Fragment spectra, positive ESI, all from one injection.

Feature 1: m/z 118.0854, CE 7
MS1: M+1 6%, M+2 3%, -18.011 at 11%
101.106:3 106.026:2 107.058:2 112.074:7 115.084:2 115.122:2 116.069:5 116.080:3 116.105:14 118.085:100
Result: Ion formula C5H12NO2+; adduct and structure open. Elutes at 7.9 min.

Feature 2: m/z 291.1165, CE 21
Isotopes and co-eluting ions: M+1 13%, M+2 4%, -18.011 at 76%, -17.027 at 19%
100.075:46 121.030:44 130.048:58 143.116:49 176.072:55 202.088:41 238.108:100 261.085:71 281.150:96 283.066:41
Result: Ion formula C11H19N2O7+; adduct and structure open. This ion alone may not settle the call. Elutes at 8.0 min.

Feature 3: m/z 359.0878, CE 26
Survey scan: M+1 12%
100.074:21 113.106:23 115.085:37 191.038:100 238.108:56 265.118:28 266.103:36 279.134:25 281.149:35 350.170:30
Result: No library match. No formula scored well. Low-mass fragments fit 115.085 C5H11N2O+, 113.106 C6H13N2+. Elutes at 7.4 min.

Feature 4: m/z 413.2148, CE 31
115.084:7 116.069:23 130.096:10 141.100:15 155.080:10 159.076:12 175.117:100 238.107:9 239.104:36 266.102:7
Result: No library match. Ranked ion formulas (unconfirmed): C22H29N4O4+ (82% of fragment height). Low-mass fragments fit 130.096 C5H12N3O+, 116.069 C5H10NO2+. Elutes at 7.8 min.

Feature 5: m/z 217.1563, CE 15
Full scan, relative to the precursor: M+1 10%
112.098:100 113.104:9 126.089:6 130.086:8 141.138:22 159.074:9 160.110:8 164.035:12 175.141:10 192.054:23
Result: Best ion formula, uncertain: C15H21O+. May be an in-source fragment. Some main peaks are unassigned, so the spectrum may be mixed. Elutes at 7.7 min.

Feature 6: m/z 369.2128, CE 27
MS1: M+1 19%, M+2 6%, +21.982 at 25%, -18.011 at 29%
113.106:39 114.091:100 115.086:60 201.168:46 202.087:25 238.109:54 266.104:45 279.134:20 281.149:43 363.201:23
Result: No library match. No formula scored well. Low-mass fragments fit 115.086 C5H11N2O+, 114.091 C6H12NO+, 113.106 C6H13N2+. Elutes at 8.0 min.

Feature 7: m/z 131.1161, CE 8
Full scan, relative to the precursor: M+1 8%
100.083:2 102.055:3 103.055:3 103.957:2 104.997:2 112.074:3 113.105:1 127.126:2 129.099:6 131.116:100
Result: Ion formula C6H15N2O+; adduct and structure open. May be an in-source fragment. Elutes at 7.6 min.

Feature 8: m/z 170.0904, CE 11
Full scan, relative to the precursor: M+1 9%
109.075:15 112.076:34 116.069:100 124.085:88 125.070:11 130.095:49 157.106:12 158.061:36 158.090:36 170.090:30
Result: C7H12N3O2+; most likely C7H11N3O2 as [M+H]+. No structure assigned. This scan alone may not settle the call. (p = 0.90). Elutes at 7.8 min.
Structure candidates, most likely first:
  1-Methyl-L-histidine, Cn1cnc(CC(N)C(=O)O)c1 as [M+H]+ (0.07)
  3-methylhistidine, C[n+]1c[nH]cc1CC(N)C(=O)O as [M+H]+ (0.04)
  not listed (0.89)
Peak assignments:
  170.090 = C7H12N3O2+ (precursor)
  125.070 = C6H9N2O+ (loss of CH3NO)
  124.085 = C6H10N3+ (loss of CH2O2)
  116.069 = C5H10NO2+ (loss of C2H2N2)
  109.075 = C6H9N2+ (loss of CH3NO2)

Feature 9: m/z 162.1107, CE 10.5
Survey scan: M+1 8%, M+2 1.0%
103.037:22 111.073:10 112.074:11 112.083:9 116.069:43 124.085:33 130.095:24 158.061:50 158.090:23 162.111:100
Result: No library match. No formula scored well. Losses from the precursor: C2H6O to 116.069, C3H9N to 103.037. Low-mass fragments fit 116.069 C5H10NO2+. Elutes at 7.9 min.

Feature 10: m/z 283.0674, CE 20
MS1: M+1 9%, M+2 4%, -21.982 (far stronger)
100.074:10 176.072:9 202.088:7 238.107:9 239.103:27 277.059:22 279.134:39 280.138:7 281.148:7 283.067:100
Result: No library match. No formula scored well. Elutes at 7.8 min.

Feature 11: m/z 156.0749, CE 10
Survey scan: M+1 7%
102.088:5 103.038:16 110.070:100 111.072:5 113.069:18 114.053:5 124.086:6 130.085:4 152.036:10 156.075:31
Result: [M+H]+ of C6H9N3O2, probably histidine, NC(Cc1c[nH]cn1)C(=O)O. (p = 0.79). Elutes at 7.6 min.
Structure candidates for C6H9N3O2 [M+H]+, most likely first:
  histidine, NC(Cc1c[nH]cn1)C(=O)O (0.79)
  not listed (0.21)
Peak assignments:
  156.075 = C6H10N3O2+ (precursor)
  114.053 = C5H8NO2+ (loss of CH2N2)
  113.069 = C5H9N2O+ (loss of HNCO)
  110.070 = C5H8N3+ histidine immonium

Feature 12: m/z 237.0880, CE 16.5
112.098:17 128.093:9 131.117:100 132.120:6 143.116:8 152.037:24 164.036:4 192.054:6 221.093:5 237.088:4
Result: Best ion formula, uncertain: C16H13O2+. May be an in-source fragment. Some main peaks are unassigned, so the spectrum may be mixed. Elutes at 7.7 min.

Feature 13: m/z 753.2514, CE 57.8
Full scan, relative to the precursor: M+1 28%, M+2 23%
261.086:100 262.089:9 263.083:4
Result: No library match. Ranked ion formulas (unconfirmed): C30H45N2O20+ (100% of fragment height). Elutes at 7.6 min.

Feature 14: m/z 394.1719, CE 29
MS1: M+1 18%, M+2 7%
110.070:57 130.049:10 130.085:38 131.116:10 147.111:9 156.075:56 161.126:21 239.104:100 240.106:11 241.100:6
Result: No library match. No formula scored well. Low-mass fragments fit 156.075 C6H10N3O2+, 147.111 C6H15N2O2+, 130.049 C5H8NO3+, 110.070 C5H8N3+. Elutes at 7.6 min.

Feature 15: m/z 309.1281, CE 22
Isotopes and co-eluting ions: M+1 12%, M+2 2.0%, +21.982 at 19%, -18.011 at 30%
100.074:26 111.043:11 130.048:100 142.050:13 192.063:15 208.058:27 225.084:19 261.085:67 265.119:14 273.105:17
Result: [M+H]+ of C11H20N2O8; a weak lead is NC(=O)CCC(NCC(=O)C(O)C(O)C(O)CO)C(=O)O or something close to it. Class: Carboxylic acids and derivatives. (p = 0.51). Elutes at 8.0 min.
Structure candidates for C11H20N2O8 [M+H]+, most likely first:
  NC(=O)CCC(NCC(=O)C(O)C(O)C(O)CO)C(=O)O (0.31)
  not listed (0.69)
Peak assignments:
  273.105 = C11H17N2O6+ (loss of 2 H2O)
  225.084 = C10H13N2O4+ (loss of CH8O4)
  208.058 = C10H10NO4+
  192.063 = C10H10NO3+
  142.050 = C6H8NO3+
  130.048 = C5H8NO3+
  111.043 = C6H7O2+
  100.074 = C5H10NO+

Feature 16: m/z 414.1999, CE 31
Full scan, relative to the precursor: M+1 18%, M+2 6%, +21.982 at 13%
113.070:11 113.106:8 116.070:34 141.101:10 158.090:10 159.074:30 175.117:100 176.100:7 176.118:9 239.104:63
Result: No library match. No formula scored well. Low-mass fragments fit 159.074 C6H11N2O3+, 116.070 C5H10NO2+, 113.106 C6H13N2+, 113.070 C5H9N2O+. Elutes at 7.7 min.

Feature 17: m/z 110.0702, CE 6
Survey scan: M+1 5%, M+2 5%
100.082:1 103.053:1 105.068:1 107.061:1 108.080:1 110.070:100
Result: Ion formula C5H8N3+; adduct and structure open. May be an in-source fragment. Elutes at 7.7 min.

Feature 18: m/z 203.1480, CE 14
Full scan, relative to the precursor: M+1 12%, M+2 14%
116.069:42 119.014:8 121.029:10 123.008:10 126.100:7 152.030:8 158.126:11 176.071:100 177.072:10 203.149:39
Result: Best ion formula, uncertain: C8H19N4O2+. This spectrum alone may not be enough to confirm it. Some main peaks are unassigned, so the spectrum may be mixed. Elutes at 7.4 min.

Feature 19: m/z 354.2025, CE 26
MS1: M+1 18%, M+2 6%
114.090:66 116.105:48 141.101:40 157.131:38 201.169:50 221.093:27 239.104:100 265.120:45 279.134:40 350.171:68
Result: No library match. No formula scored well. Elutes at 7.9 min.

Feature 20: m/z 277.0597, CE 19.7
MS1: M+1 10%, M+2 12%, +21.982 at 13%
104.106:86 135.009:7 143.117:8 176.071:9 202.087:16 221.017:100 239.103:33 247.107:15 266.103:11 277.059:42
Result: Ion formula C8H18KN2O4S+; adduct and structure open. This ion alone may not settle the call. Elutes at 7.5 min.

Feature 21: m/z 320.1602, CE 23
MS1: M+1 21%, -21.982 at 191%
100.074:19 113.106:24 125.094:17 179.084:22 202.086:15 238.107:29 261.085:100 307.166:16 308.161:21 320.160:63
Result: Reads as metal adduct ion. (p = 0.50). Elutes at 7.9 min.

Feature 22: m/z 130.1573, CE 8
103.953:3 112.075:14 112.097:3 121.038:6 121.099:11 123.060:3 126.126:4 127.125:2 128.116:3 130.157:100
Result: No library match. No formula scored well. The spectrum may be mixed. Elutes at 7.9 min.

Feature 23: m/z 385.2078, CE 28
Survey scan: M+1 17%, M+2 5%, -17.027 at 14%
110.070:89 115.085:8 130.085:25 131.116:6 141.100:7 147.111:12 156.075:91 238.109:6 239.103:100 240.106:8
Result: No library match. No formula scored well. Low-mass fragments fit 156.075 C6H10N3O2+, 147.111 C6H15N2O2+, 115.085 C5H11N2O+, 110.070 C5H8N3+. Elutes at 7.8 min.

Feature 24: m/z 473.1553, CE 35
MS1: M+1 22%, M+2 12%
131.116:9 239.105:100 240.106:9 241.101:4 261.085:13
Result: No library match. Ranked ion formulas (unconfirmed): C20H29N2O9S+ (100% of fragment height). Elutes at 7.8 min.

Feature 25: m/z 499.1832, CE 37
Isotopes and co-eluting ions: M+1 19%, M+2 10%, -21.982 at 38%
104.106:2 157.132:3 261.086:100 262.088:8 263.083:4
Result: Best ion formula, uncertain: C16H36N4NaO8S2+. (p = 0.89). Elutes at 7.5 min.

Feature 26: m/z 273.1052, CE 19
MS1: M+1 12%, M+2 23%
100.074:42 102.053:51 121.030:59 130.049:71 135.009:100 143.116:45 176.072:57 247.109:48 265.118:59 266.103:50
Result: Best ion formula, uncertain: C11H17N2O6+. This ion alone may not settle the call. Elutes at 8.0 min.

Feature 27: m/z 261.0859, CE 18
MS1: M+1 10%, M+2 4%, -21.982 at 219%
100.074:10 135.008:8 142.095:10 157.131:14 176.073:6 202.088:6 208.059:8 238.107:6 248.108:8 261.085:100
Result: Ion formula C8H18N2NaO4S+; adduct and structure open. This scan alone may not settle the call. Elutes at 8.0 min.

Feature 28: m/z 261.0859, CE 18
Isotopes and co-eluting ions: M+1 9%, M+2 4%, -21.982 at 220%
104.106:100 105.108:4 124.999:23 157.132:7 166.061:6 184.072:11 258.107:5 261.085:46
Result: Tentatively 4-(2-Hydroxyethyl)-1-piperazineethanesulfonic acid, O=S(=O)(O)CCN1CCN(CCO)CC1 (C8H18N2O4S, [M+Na]+). This ion alone may not settle the call. (p = 0.51). Elutes at 7.5 min.
Peak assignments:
  261.085 = C8H18N2NaO4S+ (precursor)
  157.132 = C8H17N2O+
  104.106 = C5H14NO+

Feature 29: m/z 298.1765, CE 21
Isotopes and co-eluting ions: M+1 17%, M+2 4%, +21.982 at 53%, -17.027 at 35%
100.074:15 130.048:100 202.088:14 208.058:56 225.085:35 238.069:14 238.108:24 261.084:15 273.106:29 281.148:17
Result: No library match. No formula scored well. Losses from the precursor: NH3 to 281.148. Low-mass fragments fit 130.048 C5H8NO3+. Elutes at 8.0 min.

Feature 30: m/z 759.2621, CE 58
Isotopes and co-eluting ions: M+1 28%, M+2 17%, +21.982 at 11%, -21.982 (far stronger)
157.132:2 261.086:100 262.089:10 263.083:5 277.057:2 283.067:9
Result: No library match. No formula scored well. Elutes at 7.7 min.

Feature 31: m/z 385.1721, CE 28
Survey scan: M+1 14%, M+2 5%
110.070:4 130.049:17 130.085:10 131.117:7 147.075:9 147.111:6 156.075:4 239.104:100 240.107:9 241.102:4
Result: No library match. Ranked ion formulas (unconfirmed): C15H26N6O4P+ (92% of fragment height). Low-mass fragments fit 147.111 C6H15N2O2+, 147.075 C5H11N2O3+, 131.117 C6H15N2O+, 130.049 C5H8NO3+. Elutes at 7.5 min.

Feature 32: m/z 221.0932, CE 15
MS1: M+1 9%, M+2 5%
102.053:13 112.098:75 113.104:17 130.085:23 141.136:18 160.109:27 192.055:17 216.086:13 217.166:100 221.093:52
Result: Best ion formula, uncertain: C8H17N2O3S+. This scan alone may not settle the call. (p = 0.81). Elutes at 7.8 min.
Peak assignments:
  221.093 = C8H17N2O3S+ (precursor)
  141.136 = C8H17N2+ (loss of SO3)
  130.085 = C6H12NO2+ (loss of C2H5NOS)
  102.053 = C4H8NO2+

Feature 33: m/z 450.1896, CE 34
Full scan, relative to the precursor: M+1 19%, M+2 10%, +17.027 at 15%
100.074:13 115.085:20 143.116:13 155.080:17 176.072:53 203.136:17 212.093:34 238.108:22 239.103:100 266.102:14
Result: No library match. No formula scored well. Low-mass fragments fit 115.085 C5H11N2O+. Elutes at 7.7 min.

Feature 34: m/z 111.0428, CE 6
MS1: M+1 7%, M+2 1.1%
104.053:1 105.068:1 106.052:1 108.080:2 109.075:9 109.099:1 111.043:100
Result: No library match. No formula scored well. Elutes at 7.4 min.

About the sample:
Organism or sample type: Homo sapiens
Instrument: Agilent 6550 QTOF
Sample: method: HILIC positive mode; material: follicular fluid; fertility status: Control; sample source: Follicular fluid
Title: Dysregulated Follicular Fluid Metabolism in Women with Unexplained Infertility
